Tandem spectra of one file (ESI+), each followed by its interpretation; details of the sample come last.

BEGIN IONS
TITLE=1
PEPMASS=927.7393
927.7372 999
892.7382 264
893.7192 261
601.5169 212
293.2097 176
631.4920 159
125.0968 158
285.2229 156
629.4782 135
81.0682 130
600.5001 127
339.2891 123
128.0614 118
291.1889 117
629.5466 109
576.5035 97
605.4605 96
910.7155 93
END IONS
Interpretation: Tentative composition C61H99O6+.

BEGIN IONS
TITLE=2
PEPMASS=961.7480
961.7458 999 C61H101O8+ (precursor)
601.5157 328 C39H69O4+
625.5154 198 C41H69O4+
927.7449 157
187.1444 32
121.1027 32
309.2155 30
339.2834 29
149.0927 27
267.2103 26 C20H27+
286.9880 26
181.1180 24
929.5067 23
97.1017 23 C7H13+
647.5112 23
337.2765 23
623.5066 23 C41H67O4+
201.1634 23 C15H21+
END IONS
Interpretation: Tentative composition C61H101O8+. Estimated probability 0.74.

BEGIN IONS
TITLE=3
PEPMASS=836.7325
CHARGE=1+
537.4504 999 C33H61O5+
549.4883 822 C35H65O4+
563.4668 487 C35H63O5+
521.4562 483 C33H61O4+
565.4834 328 C35H65O5+
591.4964 274 C37H67O5+
619.5306 268 C39H71O5+
86.0601 230
836.7225 221 C51H98NO7+ (precursor)
564.4681 197
253.2166 187 C16H29O2+
592.4897 127 C36H66NO5+
550.4874 123
517.4258 116
653.5479 114
593.5071 106
603.5006 102
187.1474 99 C14H19+
END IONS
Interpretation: Tentative composition C51H98NO7+. Estimated probability 0.70.

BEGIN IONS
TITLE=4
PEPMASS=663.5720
369.3505 999 C27H45+
277.2137 330 C18H29O2+
295.2243 119 C18H31O3+
287.2704 94 C21H35+
95.0849 93 C7H11+
551.3285 72
247.2413 62 C18H31+
135.1155 62 C10H15+
370.3539 59
257.2281 57
121.0988 48
607.3932 44
57.0704 44 C4H9+
495.2603 44
663.5665 39 C45H75O3+ (precursor)
163.1476 37
278.2146 34
107.0834 33
END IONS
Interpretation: Ion C45H75O3+, likely [M+H]+ of C45H74O3; structure open. Estimated probability 0.94.
Structure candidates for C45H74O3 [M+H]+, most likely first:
14% CCCCCc1oc(CCCCCCC(=O)OC2CCC3(C)C(=CCC4C3CCC3(C)C(C(C)CCCC(C)C)CCC43)C2)c(C)c1C
86% other

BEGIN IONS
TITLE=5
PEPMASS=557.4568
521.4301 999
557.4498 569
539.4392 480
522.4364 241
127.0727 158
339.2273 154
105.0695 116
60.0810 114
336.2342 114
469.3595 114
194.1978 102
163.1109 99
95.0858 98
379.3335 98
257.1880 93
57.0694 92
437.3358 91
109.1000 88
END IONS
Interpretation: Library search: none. No formula scored well. Fragments with one fitting formula: 105.0695 C8H9+, 95.0858 C7H11+, 60.0810 C3H10N+, 57.0694 C4H9+.

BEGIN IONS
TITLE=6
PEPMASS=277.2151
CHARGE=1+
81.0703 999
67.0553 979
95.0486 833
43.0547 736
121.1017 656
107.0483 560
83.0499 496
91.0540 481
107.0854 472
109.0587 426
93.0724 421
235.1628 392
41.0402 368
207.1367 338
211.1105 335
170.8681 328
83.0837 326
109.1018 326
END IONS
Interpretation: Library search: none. Tentative formulas, best first: C18H29O2+, score 0.62. If C18H29O2+: peaks explained: 207.1367 C13H19O2+, 121.1017 C9H13+, 109.1018 C8H13+, 107.0854 C8H11+, 107.0483 C7H7O+, 95.0486 C6H7O+, 91.0540 C7H7+, 83.0499 C5H7O+, 81.0703 C6H9+, 67.0553 C5H7+, 43.0547 C3H7+.

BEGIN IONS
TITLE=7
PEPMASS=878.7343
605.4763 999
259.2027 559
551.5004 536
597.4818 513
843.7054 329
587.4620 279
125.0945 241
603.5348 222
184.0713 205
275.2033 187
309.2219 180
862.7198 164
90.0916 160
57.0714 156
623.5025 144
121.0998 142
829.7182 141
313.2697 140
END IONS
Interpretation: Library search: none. No formula scored well. Fragments with one fitting formula: 90.0916 C4H12NO+.

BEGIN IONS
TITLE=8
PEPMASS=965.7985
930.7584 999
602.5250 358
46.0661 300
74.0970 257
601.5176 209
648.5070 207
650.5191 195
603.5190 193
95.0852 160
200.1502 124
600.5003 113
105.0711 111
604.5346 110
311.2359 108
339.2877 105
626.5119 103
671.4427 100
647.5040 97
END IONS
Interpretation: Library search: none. No formula scored well. Precursor loses H2O + NH3 to 930.7584. Fragments with one fitting formula: 95.0852 C7H11+, 74.0970 C4H12N+, 46.0661 C2H8N+.

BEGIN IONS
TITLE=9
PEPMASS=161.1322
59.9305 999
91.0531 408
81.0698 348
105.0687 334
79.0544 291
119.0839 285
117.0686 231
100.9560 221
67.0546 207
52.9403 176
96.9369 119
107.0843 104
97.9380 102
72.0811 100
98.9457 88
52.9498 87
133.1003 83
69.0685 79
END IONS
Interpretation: Tentative composition C12H17+. Much of the strong signal is not assigned to this ion.

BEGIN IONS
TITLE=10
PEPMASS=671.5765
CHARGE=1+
369.3501 999 C27H45+
147.1156 249 C11H15+
671.5728 220 C47H75O2+ (precursor)
370.3535 151
135.1161 116 C10H15+
71.0850 102 C5H11+
149.1330 100 C11H17+
109.1003 97 C8H13+
161.1299 93
85.1011 84 C6H13+
303.2309 69 C20H31O2+
367.3359 68 C27H43+
273.2592 67 C20H33+
133.1019 59 C10H13+
287.2727 58 C21H35+
189.1603 57
83.0848 54 C6H11+
257.2230 53
END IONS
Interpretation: Tentatively the lipid CE 20:5 (C47H74O2, [M+H]+). This scan alone may not settle the call. Estimated probability 0.69.

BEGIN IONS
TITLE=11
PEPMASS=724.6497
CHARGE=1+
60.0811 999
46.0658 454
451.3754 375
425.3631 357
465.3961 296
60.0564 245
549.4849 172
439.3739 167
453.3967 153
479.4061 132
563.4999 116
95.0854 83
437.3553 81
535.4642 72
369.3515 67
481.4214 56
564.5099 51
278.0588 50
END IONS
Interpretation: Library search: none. No formula scored well. Fragments with one fitting formula: 95.0854 C7H11+, 60.0811 C3H10N+, 46.0658 C2H8N+.

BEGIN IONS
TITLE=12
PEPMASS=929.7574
929.7526 999 C61H101O6+ (precursor)
631.4925 990 C39H67O6+
603.5331 534 C39H71O4+
604.5339 186
60.0818 177
629.4757 149 C39H65O6+
602.5182 145
630.5500 131
311.2314 130
630.4860 128
88.1112 125
894.7299 111
633.5034 106 C39H69O6+
601.5148 97 C39H69O4+
46.0659 94
293.2052 80
656.4840 68
880.7549 67
END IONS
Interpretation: Tentative composition C61H101O6+.

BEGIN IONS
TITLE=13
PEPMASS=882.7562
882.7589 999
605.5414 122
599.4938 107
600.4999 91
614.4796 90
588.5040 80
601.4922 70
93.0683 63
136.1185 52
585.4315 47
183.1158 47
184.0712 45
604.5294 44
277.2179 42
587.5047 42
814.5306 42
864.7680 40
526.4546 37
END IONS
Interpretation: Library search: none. No formula scored well.

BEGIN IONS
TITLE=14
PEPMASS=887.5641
887.5585 999 C47H84O13P+ (precursor)
627.5324 437 C41H71O4+
283.0168 426 C15H8O4P+
590.4840 374
600.5042 244
589.4765 202 C37H66O3P+
341.3033 135 C21H41O3+
628.5365 120
870.7219 95
574.4869 71
599.4988 70
551.5082 69
592.5002 61
605.5466 56 C39H73O4+
614.4799 56
587.4643 55 C37H63O5+
853.7279 52
577.5173 46 C37H69O4+
END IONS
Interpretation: Tentatively the lipid PI 38:4 (C47H83O13P, [M+H]+). Estimated probability 0.57.

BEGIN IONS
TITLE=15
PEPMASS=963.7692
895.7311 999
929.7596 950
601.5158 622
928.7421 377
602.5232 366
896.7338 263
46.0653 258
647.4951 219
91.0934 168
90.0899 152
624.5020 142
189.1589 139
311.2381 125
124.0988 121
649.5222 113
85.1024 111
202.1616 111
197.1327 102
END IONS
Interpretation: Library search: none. No formula scored well. Fragments with one fitting formula: 90.0899 C4H12NO+, 46.0653 C2H8N+.

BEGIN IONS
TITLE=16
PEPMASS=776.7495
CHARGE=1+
758.7351 999 C50H96NO3+ (H2O lost)
264.2679 539 C18H34N+
502.4954 401 C34H64NO+
759.7415 171
494.4939 120 C32H64NO2+
540.5302 80 C34H70NO3+
74.0957 73 C4H12N+
503.5001 73
520.5120 72 C34H66NO2+
85.1009 61 C6H13+
776.7489 59 C50H98NO4+ (precursor)
522.5202 59 C34H68NO2+
519.4354 57
512.5011 53 C32H66NO3+
387.2843 51
284.2904 50
236.2378 48 C16H30N+
473.1553 44
END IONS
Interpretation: [M+H]+ of C50H97NO4; a weak lead is CCCCCCCCCCCCCC=CC(O)C(COC(=O)CCCCCCCCCCCCCCC)NC(=O)CCCCCCCCCCCCCCC or something close to it. Likely class: Fatty Acyls. Estimated probability 0.62.
Structure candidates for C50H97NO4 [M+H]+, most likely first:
62% CCCCCCCCCCCCCC=CC(O)C(COC(=O)CCCCCCCCCCCCCCC)NC(=O)CCCCCCCCCCCCCCC
4% CCCCCCCCCCCCCC=CC(O)C(CO)N(C(=O)CCCCCCCCCCCCCCC)C(=O)CCCCCCCCCCCCCCC
34% other

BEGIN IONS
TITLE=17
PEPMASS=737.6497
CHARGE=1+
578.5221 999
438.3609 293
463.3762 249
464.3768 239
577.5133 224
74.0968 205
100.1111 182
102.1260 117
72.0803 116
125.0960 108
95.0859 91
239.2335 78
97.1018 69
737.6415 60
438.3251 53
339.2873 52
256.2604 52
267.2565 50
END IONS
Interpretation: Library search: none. No formula scored well. Fragments with one fitting formula: 100.1111 C6H14N+, 97.1018 C7H13+, 95.0859 C7H11+, 74.0968 C4H12N+, 72.0803 C4H10N+.

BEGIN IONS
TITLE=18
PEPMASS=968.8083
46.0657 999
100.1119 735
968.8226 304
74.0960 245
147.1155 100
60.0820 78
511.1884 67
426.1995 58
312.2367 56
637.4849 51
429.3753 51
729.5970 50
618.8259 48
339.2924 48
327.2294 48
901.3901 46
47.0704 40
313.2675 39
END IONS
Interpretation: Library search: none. No formula scored well. Fragments with one fitting formula: 100.1119 C6H14N+, 74.0960 C4H12N+, 60.0820 C3H10N+, 46.0657 C2H8N+.

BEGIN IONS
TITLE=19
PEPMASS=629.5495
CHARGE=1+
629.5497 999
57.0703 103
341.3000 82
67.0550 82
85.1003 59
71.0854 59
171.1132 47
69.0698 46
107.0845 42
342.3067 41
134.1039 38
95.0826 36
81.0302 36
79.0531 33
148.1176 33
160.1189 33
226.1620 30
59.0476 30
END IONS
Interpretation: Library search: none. No formula scored well. Fragments with one fitting formula: 85.1003 C6H13+, 71.0854 C5H11+, 69.0698 C5H9+, 67.0550 C5H7+, 57.0703 C4H9+.

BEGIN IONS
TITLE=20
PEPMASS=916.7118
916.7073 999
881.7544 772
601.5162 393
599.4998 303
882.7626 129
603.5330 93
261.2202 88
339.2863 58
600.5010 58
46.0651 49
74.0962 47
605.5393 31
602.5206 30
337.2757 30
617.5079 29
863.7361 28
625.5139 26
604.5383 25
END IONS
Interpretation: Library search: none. No formula scored well. Fragments with one fitting formula: 74.0962 C4H12N+, 46.0651 C2H8N+.

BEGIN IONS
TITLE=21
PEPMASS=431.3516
167.0703 999 C9H11O3+
431.3492 435 C28H47O3+ (precursor)
151.0748 182 C9H11O2+
158.9617 174
57.0710 155 C4H9+
71.0845 152 C5H11+
90.9760 138
189.0876 136
85.1017 132 C6H13+
205.1208 120 C13H17O2+
165.0543 109 C9H9O3+
203.1043 104
190.1638 77
222.1160 65
43.0536 65 C3H7+
137.0572 62
74.0944 61
181.0881 61
END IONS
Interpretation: Tentative composition C28H47O3+. Estimated probability 0.68.
Structure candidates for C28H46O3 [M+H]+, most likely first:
28% CC(=CCC1=C(O)C(C)=C(C)C(=O)C1=O)CCCC(C)CCCC(C)CCCC(C)C
16% CC1=C(C)C2=C(CCC(C)(CCCC(C)CCCC(C)CCCC(C)C)O2)C(=O)C1=O
4% COC1=C(CC=C(C)CCCC(C)CCCC(C)CCCC(C)C)C(=O)C(C)=CC1=O
52% other

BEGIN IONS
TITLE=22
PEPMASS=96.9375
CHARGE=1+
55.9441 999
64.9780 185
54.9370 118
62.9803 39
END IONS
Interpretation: Likely inorganic or metal-containing ion. Estimated probability 0.80.

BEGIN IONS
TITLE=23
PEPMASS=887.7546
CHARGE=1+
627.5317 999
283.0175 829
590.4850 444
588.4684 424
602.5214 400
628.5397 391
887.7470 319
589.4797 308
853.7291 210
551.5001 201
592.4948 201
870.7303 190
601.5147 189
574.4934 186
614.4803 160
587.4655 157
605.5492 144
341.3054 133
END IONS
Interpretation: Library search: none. No formula scored well. Precursor loses NH3 to 870.7303.

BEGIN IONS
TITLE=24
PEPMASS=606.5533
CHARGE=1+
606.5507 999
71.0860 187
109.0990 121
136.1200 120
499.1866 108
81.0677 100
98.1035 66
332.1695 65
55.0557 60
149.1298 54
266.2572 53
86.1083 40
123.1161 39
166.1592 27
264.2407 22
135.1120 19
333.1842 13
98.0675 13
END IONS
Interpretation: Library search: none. No formula scored well. Fragments with one fitting formula: 166.1592 C11H20N+, 135.1120 C5H15N2O2+, 71.0860 C5H11+.

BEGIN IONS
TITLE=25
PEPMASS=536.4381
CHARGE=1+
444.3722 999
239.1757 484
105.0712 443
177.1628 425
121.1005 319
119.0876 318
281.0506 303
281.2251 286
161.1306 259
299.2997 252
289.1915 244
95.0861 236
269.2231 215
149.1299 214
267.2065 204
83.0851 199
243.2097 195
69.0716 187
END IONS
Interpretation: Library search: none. No formula scored well. Fragments with one fitting formula: 121.1005 C9H13+, 95.0861 C7H11+, 83.0851 C6H11+.

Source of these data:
Source: Homo sapiens
MS platform: 6545 Q-TOF LC/MS
Data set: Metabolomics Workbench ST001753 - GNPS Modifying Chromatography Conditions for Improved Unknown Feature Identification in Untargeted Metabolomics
Keywords: GNPS
Accession: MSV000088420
